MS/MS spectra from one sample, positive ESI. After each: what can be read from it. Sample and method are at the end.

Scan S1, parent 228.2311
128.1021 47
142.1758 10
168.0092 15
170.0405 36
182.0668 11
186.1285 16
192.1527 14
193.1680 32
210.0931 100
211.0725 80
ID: Best ion formula, uncertain: C14H30NO+. A better scan would help confirm this. Some main peaks are unassigned, so the spectrum may be mixed. tR 2348 s.

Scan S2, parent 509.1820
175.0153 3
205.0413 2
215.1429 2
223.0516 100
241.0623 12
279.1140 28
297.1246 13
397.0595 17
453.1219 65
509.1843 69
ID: Reads as metal adduct ion. Confidence 0.66. tR 2225 s.

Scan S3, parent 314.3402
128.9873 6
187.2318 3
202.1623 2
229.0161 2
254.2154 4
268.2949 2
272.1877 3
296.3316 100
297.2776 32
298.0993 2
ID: Best ion formula, uncertain: C20H44NO+. A better scan would help confirm this. Confidence 0.69. tR 2307 s.
Annotated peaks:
m/z 296.3316 C20H42N+ (loss of H2O)

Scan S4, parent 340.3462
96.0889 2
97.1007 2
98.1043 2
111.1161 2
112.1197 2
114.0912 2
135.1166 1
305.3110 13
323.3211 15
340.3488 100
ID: Neutral losses: NH3 to 323.3211, H2O + NH3 to 305.3110. Small ions: 135.1166 C10H15+, 114.0912 C6H12NO+, 111.1161 C8H15+, 97.1007 C7H13+. No confident formula. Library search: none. tR 2262 s.

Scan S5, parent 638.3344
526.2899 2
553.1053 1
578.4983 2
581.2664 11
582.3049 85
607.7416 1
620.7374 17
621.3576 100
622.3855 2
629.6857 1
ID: Best ion formula, uncertain: C33H54NO7P2+. Another ion of the same compound would help confirm this. Some main peaks are unassigned, so the spectrum may be mixed. tR 2221 s.

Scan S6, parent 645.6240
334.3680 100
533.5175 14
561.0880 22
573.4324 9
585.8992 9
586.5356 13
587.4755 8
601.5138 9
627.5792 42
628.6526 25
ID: Best ion formula, uncertain: C40H82N2NaO2+. Another ion of the same compound would help confirm this. Some main peaks are unassigned, so the spectrum may be mixed. tR 2352 s.

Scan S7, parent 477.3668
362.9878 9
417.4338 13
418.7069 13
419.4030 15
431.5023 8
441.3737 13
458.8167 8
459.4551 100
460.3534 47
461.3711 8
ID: Best ion formula, uncertain: C28H49N2O4+. A better scan would help confirm this. Some main peaks are unassigned, so the spectrum may be mixed. tR 2333 s.

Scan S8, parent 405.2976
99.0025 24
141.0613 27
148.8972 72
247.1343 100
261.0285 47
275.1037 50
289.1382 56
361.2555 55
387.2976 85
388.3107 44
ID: Best ion formula, uncertain: C25H41O4+. A better scan would help confirm this. Some main peaks are unassigned, so the spectrum may be mixed. tR 2201 s.

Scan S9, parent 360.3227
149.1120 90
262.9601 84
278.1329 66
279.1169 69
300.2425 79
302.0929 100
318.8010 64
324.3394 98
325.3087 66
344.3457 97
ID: The ion is C22H43NNaO+. Another ion of the same compound would help confirm this. tR 2372 s.

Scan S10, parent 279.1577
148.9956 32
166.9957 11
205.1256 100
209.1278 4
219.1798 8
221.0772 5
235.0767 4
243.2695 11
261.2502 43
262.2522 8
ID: The ion is C16H23O4+. A better scan would help confirm this. Some main peaks are unassigned, so the spectrum may be mixed. tR 2319 s.

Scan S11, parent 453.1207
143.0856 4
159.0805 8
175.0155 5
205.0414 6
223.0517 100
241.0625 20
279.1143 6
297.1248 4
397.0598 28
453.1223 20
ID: Neutral losses: C4H8 to 397.0598. Candidate ion formulas, none certain: C23H27Cl2O5+ (100% of fragment height). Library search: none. tR 2246 s.

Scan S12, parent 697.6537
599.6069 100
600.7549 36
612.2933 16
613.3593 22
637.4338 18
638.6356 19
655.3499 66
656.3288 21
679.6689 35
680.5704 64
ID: Best ion formula, uncertain: C44H86N2NaO2+. Another ion of the same compound would help confirm this. Some main peaks are unassigned, so the spectrum may be mixed. tR 2265 s.

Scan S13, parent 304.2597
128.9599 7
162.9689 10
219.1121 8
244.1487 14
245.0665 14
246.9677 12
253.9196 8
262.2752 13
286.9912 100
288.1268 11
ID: Best ion formula, uncertain: C18H35NNaO+. Another ion of the same compound would help confirm this. Some main peaks are unassigned, so the spectrum may be mixed. tR 2199 s.

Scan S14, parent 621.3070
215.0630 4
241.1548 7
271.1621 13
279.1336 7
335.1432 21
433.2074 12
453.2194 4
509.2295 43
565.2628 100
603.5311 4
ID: The ion is C33H51O7P2+. A better scan would help confirm this. tR 2342 s.

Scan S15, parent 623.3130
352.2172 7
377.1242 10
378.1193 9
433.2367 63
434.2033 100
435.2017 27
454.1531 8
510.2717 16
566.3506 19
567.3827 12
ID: Best ion formula, uncertain: C33H51O7P2+. What was isolated is the M+2 isotope of that ion. tR 2225 s.

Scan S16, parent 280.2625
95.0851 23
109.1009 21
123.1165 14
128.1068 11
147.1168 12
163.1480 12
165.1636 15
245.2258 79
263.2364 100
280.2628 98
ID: Probably FA 18:2 amide, C18H33NO, as [M+H]+. Confidence 0.77. tR 2309 s.
Annotated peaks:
m/z 95.0851 C7H11+
m/z 109.1009 C8H13+
m/z 123.1165 C9H15+
m/z 128.1068 C7H14NO+
m/z 147.1168 C11H15+
m/z 163.1480 C12H19+
m/z 165.1636 C12H21+
m/z 245.2258 C18H29+ (loss of H2O + NH3)
m/z 263.2364 C18H31O+ (loss of NH3)
m/z 280.2628 C18H34NO+ precursor

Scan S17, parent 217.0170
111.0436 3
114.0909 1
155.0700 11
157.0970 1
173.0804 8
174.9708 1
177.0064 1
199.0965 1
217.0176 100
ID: Small ions: 111.0436 C6H7O2+. No confident formula. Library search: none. tR 2348 s.

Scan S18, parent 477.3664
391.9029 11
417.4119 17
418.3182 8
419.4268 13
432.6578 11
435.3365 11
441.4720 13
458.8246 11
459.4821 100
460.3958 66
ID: Best ion formula, uncertain: C28H49N2O4+. A better scan would help confirm this. Some main peaks are unassigned, so the spectrum may be mixed. tR 2395 s.

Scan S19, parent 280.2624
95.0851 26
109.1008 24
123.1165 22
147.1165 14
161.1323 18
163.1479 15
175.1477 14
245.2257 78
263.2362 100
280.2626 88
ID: Probably FA 18:2 amide, C18H33NO, as [M+H]+. Confidence 0.72. tR 2388 s.
Annotated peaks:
m/z 95.0851 C7H11+
m/z 109.1008 C8H13+
m/z 123.1165 C9H15+
m/z 147.1165 C11H15+
m/z 163.1479 C12H19+
m/z 245.2257 C18H29+ (loss of H2O + NH3)
m/z 263.2362 C18H31O+ (loss of NH3)
m/z 280.2626 C18H34NO+ precursor

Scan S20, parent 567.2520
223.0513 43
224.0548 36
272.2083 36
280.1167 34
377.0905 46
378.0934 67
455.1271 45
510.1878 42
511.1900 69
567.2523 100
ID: Neutral losses: C4H8 to 511.1900. No confident formula. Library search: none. tR 2239 s.

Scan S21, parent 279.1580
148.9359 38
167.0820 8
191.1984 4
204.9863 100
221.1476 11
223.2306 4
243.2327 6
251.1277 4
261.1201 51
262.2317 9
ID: The ion is C16H23O4+. A better scan would help confirm this. Some main peaks are unassigned, so the spectrum may be mixed. tR 2397 s.

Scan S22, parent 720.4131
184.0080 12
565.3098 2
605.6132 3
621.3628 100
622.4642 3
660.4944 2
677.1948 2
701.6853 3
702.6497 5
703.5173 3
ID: Candidate ion formulas, none certain: C35H62NO14+ (50% of fragment height). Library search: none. tR 2242 s.

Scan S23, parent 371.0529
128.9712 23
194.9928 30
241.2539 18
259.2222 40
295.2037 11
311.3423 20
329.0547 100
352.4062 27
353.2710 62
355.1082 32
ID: Reads as metal adduct ion. A better scan would help confirm this. Confidence 0.74. tR 2327 s.

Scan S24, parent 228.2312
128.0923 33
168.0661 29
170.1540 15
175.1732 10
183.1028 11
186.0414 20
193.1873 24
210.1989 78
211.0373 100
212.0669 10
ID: Best ion formula, uncertain: C14H30NO+. A better scan would help confirm this. Some main peaks are unassigned, so the spectrum may be mixed. tR 2292 s.

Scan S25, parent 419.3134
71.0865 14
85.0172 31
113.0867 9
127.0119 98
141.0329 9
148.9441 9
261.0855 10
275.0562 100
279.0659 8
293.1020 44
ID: The ion is C26H43O4+. A better scan would help confirm this. Some main peaks are unassigned, so the spectrum may be mixed. tR 2269 s.

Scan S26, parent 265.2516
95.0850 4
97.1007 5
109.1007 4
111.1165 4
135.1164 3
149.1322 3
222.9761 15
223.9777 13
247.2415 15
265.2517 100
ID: The ion is C18H33O+. Likely class: Fatty Acyls. Confidence 1.00. tR 2323 s.
Annotated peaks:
m/z 95.0850 C7H11+
m/z 97.1007 C7H13+
m/z 109.1007 C8H13+
m/z 111.1165 C8H15+
m/z 135.1164 C10H15+
m/z 149.1322 C11H17+
m/z 247.2415 C18H31+ (loss of H2O)
m/z 265.2517 C18H33O+ precursor

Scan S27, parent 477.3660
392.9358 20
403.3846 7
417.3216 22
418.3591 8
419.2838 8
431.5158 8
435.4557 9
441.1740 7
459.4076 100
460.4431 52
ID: Best ion formula, uncertain: C28H49N2O4+. A better scan would help confirm this. tR 2273 s.

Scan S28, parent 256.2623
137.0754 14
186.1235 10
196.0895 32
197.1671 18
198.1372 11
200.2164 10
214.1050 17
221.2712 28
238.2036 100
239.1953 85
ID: Best ion formula, uncertain: C16H34NO+. A better scan would help confirm this. Some main peaks are unassigned, so the spectrum may be mixed. tR 2283 s.

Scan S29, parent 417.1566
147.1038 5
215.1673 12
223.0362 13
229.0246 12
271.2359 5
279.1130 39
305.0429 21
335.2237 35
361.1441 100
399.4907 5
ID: Best ion formula, uncertain: C19H31O6P2+. A better scan would help confirm this. Some main peaks are unassigned, so the spectrum may be mixed. tR 2266 s.

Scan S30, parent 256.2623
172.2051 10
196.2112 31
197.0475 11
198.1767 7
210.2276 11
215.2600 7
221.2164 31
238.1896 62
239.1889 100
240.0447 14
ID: Small ions: 172.2051 C11H26N+. No confident formula. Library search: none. tR 2339 s.

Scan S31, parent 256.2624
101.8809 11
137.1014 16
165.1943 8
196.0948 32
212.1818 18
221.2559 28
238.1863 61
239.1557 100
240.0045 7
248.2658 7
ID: Best ion formula, uncertain: C16H34NO+. A better scan would help confirm this. Some main peaks are unassigned, so the spectrum may be mixed. tR 2190 s.

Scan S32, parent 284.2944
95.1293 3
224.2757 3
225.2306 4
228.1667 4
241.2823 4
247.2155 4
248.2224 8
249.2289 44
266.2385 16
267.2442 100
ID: Best ion formula, uncertain: C18H38NO+. A better scan would help confirm this. Some main peaks are unassigned, so the spectrum may be mixed. tR 2363 s.

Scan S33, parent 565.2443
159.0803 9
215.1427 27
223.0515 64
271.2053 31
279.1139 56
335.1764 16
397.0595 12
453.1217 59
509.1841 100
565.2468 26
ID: Best ion formula, uncertain: C29H43O7P2+. Confidence 0.58. tR 2223 s.
Annotated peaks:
m/z 159.0803 C11H11O+
m/z 215.1427 C15H19O+
m/z 223.0515 C11H12O3P+
m/z 271.2053 C19H27O+
m/z 279.1139 C15H20O3P+
m/z 335.1764 C19H28O3P+
m/z 397.0595 C17H19O7P2+
m/z 453.1217 C21H27O7P2+
m/z 509.1841 C25H35O7P2+ (loss of C4H8)
m/z 565.2468 C29H43O7P2+ precursor

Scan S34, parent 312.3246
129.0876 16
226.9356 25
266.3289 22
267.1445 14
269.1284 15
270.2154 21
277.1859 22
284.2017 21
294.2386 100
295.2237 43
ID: Best ion formula, uncertain: C20H42NO+. A better scan would help confirm this. tR 2384 s.

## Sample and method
Organism or sample type: Homo sapiens
Acquired on: LTQ Orbitrap Velos
Method: lipidomics, positive mode
Treatment: MERS-CoV expressing RFP infection
Material: Calu-3 2B4 cells
Time: 7 hours
Title: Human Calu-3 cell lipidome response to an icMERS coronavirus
